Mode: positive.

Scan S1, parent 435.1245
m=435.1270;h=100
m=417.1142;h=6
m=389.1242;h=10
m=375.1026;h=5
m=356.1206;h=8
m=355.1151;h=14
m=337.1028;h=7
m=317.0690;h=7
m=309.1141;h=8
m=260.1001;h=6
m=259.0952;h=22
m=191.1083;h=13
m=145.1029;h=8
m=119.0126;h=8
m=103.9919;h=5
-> Ion formula probably C19H24NaO10+. This spectrum alone may not be enough to confirm it. RT = 215 s

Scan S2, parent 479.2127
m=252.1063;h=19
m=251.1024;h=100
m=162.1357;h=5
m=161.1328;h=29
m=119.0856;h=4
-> Low-mass fragments fit 161.1328 C12H17+. Formula: undetermined. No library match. RT = 351 s

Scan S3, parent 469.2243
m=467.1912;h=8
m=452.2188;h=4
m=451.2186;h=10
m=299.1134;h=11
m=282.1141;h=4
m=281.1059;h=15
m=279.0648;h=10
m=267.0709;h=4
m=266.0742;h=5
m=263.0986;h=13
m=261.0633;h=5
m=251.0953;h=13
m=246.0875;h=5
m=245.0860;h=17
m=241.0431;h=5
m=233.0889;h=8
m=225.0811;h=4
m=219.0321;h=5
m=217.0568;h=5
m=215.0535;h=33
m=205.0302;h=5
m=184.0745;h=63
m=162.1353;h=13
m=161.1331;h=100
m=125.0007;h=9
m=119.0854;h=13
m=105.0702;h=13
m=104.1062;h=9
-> Neutral losses: H2O to 451.2186. Low-mass fragments fit 161.1331 C12H17+, 119.0854 C9H11+, 105.0702 C8H9+. Formula: undetermined. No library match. RT = 351 s

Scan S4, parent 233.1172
m=177.0913;h=13 C11H13O2+ loss of C3H4O
m=174.1008;h=5
m=173.0960;h=46
m=158.0723;h=15
m=157.0693;h=3
m=156.0891;h=7
m=155.0854;h=39 C12H11+ loss of C2H6O3
m=155.0603;h=4
m=154.0775;h=13
m=153.0705;h=11 C12H9+ loss of C2H8O3
m=146.1054;h=6
m=145.1019;h=35 C11H13+ loss of C3H4O3
m=145.0659;h=5 C10H9O+ loss of C4H8O2
m=143.0872;h=9 C11H11+ loss of C3H6O3
m=131.0842;h=5
m=131.0486;h=9
m=130.0774;h=16 C10H10+•
m=129.0701;h=20 C10H9+ loss of C4H8O3
m=128.0635;h=9
m=121.0645;h=18 C8H9O+ loss of C6H8O2
m=118.0745;h=10
m=117.0703;h=100 C9H9+ loss of C5H8O3
m=116.0613;h=9
m=115.0549;h=38 C9H7+ loss of C5H10O3
m=105.0708;h=13 C8H9+ loss of C6H8O3
m=103.0545;h=4
m=91.0552;h=17 C7H7+ loss of C7H10O3
m=77.0379;h=3
-> Likely formula C14H16O3 ([M+H]+, ion C14H17O3+). Estimated probability 0.84. RT = 291 s

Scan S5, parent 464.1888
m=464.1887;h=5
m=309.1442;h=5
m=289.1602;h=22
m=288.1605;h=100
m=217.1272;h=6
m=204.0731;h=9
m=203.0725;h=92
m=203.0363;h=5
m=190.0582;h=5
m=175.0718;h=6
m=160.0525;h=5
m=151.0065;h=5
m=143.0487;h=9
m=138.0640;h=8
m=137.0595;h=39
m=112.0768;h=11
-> Neutral losses: C6H8O6 to 288.1605. Low-mass fragments fit 112.0768 C6H10NO+. Formula: undetermined. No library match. RT = 243 s

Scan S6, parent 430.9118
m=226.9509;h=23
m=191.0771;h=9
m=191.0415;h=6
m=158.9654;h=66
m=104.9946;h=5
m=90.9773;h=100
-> Likely salt cluster ion: C6H6O12Na7+. Estimated probability 0.84. RT = 13 s

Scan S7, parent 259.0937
m=249.0909;h=6
m=245.0436;h=7
m=231.0675;h=10
m=230.0598;h=8
m=194.0569;h=7
m=193.0587;h=8
m=192.1100;h=7
m=179.0378;h=7
m=176.0430;h=10
m=173.0963;h=9 C12H13O+ loss of CH3NaO3
m=165.0789;h=8
m=164.0809;h=8
m=163.0767;h=21 C10H11O2+ loss of C3H5NaO2
m=146.1057;h=30
m=145.1014;h=68 C11H13+ loss of C2H3NaO4
m=130.0784;h=21 C10H10+•
m=119.0837;h=34
m=118.0740;h=34
m=117.0706;h=100 C9H9+ loss of C4H7NaO4
m=116.0585;h=15
m=115.0551;h=14 C9H7+ loss of C4H9NaO4
m=108.0529;h=13
m=107.0517;h=10
m=106.0711;h=7
m=105.0680;h=18
m=92.0580;h=12
m=91.0566;h=24
m=56.9655;h=10
-> Tentatively Ibuprofen carboxy acid, CC(Cc1ccc(C(C)C(=O)O)cc1)C(=O)O (C13H16O4, [M+Na]+). Estimated probability 0.52. RT = 247 s.
Possible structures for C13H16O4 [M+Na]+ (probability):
- Ibuprofen carboxy acid, CC(Cc1ccc(C(C)C(=O)O)cc1)C(=O)O 0.52
- something else 0.48

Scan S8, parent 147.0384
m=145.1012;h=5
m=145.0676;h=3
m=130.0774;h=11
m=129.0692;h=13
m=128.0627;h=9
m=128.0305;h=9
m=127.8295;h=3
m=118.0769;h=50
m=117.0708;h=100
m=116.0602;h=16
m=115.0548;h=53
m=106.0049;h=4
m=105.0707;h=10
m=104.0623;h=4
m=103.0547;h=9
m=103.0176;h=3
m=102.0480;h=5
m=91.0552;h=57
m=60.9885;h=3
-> Formula: undetermined. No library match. RT = 246 s

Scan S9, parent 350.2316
m=291.1593;h=13 C17H23O4+ loss of C3H9N
m=236.9871;h=6
m=229.9258;h=5
m=222.9370;h=8
m=162.1364;h=14
m=161.1335;h=100 C12H17+ loss of C8H15NO4
m=144.1018;h=11 C7H14NO2+
m=119.0856;h=7 C9H11+
m=105.0716;h=12
m=87.0276;h=5
m=85.0294;h=89 C4H5O2+
-> Likely formula C20H31NO4 ([M+H]+, ion C20H32NO4+). Class: Fatty Acyls. Estimated probability 0.75. RT = 281 s.
Possible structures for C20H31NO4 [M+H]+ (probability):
- CC(C)Cc1ccc(C(C)C(=O)OC(CC(=O)[O-])C[N+](C)(C)C)cc1 (in silico) 0.15
- something else 0.85

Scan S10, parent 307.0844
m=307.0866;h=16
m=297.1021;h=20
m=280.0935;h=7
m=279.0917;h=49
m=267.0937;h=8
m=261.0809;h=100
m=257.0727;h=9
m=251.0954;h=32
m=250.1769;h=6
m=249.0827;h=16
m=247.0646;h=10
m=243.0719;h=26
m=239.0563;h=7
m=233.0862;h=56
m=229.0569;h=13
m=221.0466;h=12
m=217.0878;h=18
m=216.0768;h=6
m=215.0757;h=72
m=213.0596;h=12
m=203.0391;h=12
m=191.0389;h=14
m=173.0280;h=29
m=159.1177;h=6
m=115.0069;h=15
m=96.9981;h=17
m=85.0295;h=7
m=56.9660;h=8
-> Neutral losses: CO to 279.0917, CH2O2 to 261.0809, CH2O2 + H2O to 243.0719, C2H2O3 to 233.0862. Candidate ion formulas, none certain: C13H15N4O3S+ (score 0.71, explains 79%). If right, neutral C13H14N4O3S, [M+H]+. Assuming C13H15N4O3S+: peaks explained: 279.0917 C12H15N4O2S+, 261.0809 C12H13N4OS+, 257.0727 C9H13N4O3S+, 249.0827 C11H13N4OS+, 243.0719 C12H11N4S+, 233.0862 C11H13N4S+, 213.0596 C10H13O3S+, 203.0391 C9H7N4S+, 191.0389 C8H7N4S+, 173.0280 C7H9O3S+, 85.0295 C4H5O2+. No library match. RT = 239 s

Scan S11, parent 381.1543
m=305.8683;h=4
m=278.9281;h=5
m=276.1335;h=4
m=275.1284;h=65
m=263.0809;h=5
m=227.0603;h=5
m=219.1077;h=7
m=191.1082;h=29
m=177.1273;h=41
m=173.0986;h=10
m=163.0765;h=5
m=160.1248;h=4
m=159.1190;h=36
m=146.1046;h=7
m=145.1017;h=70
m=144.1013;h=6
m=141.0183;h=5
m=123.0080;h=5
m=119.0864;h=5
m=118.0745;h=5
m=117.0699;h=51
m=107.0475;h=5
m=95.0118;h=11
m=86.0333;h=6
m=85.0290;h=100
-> Low-mass fragments fit 145.1017 C11H13+, 119.0864 C9H11+, 117.0699 C9H9+, 85.0290 C4H5O2+. Formula: undetermined. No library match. RT = 213 s

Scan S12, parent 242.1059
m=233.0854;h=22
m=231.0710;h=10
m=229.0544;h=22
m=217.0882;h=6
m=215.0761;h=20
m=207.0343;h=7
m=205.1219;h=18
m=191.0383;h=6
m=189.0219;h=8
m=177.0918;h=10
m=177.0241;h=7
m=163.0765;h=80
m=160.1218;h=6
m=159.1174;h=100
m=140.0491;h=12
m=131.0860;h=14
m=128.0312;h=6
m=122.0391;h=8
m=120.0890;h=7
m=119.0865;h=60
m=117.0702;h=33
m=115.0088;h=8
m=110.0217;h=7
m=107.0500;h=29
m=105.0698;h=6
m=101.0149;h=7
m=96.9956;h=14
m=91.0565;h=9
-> Low-mass fragments fit 131.0860 C10H11+, 119.0865 C9H11+, 117.0702 C9H9+, 107.0500 C7H7O+, 105.0698 C8H9+. Formula: undetermined. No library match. RT = 240 s

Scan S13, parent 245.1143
m=228.0482;h=7
m=191.0049;h=6
m=189.0247;h=6
m=163.0764;h=40 C10H11O2+ loss of C3H7NaO
m=160.9939;h=5
m=160.1195;h=11
m=159.1176;h=77 C12H15+ loss of CH3NaO3
m=159.0101;h=7
m=144.0914;h=5
m=131.0852;h=17
m=130.0756;h=7
m=129.0721;h=10
m=120.0911;h=4
m=119.0842;h=35
m=118.0752;h=44
m=117.0706;h=100 C9H9+ loss of C4H9NaO3
m=116.0630;h=13 C9H8+•
m=115.0544;h=24 C9H7+ loss of C4H11NaO3
m=107.0507;h=55
m=106.0690;h=6
m=105.0700;h=10 C8H9+ loss of C5H9NaO3
m=104.0619;h=8
m=103.0545;h=5 C8H7+ loss of C5H11NaO3
m=92.0579;h=7
m=91.0551;h=58 C7H7+ loss of C6H11NaO3
m=83.0862;h=7 C6H11+ loss of C7H7NaO3
m=77.0392;h=5 C6H5+ loss of C7H13NaO3
m=56.9655;h=4
-> Tentatively 2-Hydroxyibuprofen, CC(C(=O)O)c1ccc(CC(C)(C)O)cc1 (C13H18O3, [M+Na]+). Class: Phenylpropanoic acids. Estimated probability 0.58. RT = 240 s.
Possible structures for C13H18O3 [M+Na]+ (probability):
- 2-Hydroxyibuprofen, CC(C(=O)O)c1ccc(CC(C)(C)O)cc1 0.58
- something else 0.42

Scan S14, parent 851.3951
m=760.8029;h=4
m=647.0245;h=5
m=439.1955;h=12
m=438.2009;h=22 C33H26O+•
m=437.1929;h=100 C33H25O+
-> Ion formula probably C48H60NaO12+. Estimated probability 0.79. RT = 348 s

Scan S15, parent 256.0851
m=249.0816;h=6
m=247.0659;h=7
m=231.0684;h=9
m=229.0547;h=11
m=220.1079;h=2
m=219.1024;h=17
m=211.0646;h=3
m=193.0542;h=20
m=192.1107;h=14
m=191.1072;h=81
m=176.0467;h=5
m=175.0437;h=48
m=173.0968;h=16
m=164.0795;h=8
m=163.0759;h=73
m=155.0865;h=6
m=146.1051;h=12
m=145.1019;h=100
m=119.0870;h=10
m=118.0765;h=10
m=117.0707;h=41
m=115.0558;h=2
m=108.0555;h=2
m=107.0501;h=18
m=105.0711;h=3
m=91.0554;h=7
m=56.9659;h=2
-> Low-mass fragments fit 119.0870 C9H11+, 117.0707 C9H9+, 107.0501 C7H7O+, 91.0554 C7H7+. Formula: undetermined. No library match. RT = 246 s

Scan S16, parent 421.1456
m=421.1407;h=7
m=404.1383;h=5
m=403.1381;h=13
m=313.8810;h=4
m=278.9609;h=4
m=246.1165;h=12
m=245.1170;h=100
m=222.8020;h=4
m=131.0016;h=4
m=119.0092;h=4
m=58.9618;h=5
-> Neutral losses: H2O to 403.1381, C6H8O6 to 245.1170. Formula: undetermined. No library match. RT = 204 s

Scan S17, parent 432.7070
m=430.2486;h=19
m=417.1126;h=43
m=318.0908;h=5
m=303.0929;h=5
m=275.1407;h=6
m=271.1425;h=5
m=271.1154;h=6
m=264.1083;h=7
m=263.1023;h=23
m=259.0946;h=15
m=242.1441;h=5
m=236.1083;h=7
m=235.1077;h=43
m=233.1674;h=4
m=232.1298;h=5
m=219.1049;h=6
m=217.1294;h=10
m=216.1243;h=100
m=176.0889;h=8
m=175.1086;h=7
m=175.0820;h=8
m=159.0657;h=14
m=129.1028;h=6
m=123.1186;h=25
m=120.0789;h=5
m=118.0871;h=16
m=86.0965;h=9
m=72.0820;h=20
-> Low-mass fragments fit 118.0871 C5H12NO2+, 86.0965 C5H12N+, 72.0820 C4H10N+. Formula: undetermined. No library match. RT = 207 s

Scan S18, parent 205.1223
m=163.0765;h=7 C10H11O2+ loss of C3H6
m=159.1163;h=13
m=141.0691;h=5
m=132.0929;h=5
m=131.0839;h=11
m=129.0696;h=16 C10H9+ loss of C3H8O2
m=128.0618;h=6
m=119.0842;h=5
m=118.0769;h=22
m=117.0711;h=100 C9H9+ loss of C4H8O2
m=116.0606;h=6
m=115.0547;h=50 C9H7+ loss of C4H10O2
m=108.0530;h=6
m=107.0500;h=76 C7H7O+ loss of C6H10O
m=105.0696;h=9 C8H9+ loss of C5H8O2
m=105.0427;h=4
m=104.0618;h=5
m=103.0553;h=18 C8H7+ loss of C5H10O2
m=93.0698;h=4
m=92.0591;h=6
m=91.0554;h=62 C7H7+ benzyl/tropylium
m=84.9611;h=12
m=79.0557;h=11
m=77.0391;h=7 C6H5+ phenyl
m=65.0398;h=5 C5H5+ loss of C8H12O2
-> Likely 2-Hydroxyibuprofen, CC(C(=O)O)c1ccc(CC(C)(C)O)cc1 (C13H18O3, [M+H-H2O]+). Class: Phenylpropanoic acids. Estimated probability 0.88. RT = 261 s.
Possible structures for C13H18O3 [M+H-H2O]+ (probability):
- 2-Hydroxyibuprofen, CC(C(=O)O)c1ccc(CC(C)(C)O)cc1 0.88
- something else 0.12

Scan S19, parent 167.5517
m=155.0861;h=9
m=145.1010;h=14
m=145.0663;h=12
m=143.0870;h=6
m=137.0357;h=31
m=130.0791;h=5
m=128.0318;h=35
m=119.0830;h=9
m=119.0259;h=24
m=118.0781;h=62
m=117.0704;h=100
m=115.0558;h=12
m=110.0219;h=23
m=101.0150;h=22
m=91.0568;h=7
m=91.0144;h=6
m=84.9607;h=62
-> Formula: undetermined. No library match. RT = 246 s

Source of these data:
Sample origin: Homo sapiens
Acquired on: maXis
Clinical group: inflammatory bowel disease
Material: blood serum
Title: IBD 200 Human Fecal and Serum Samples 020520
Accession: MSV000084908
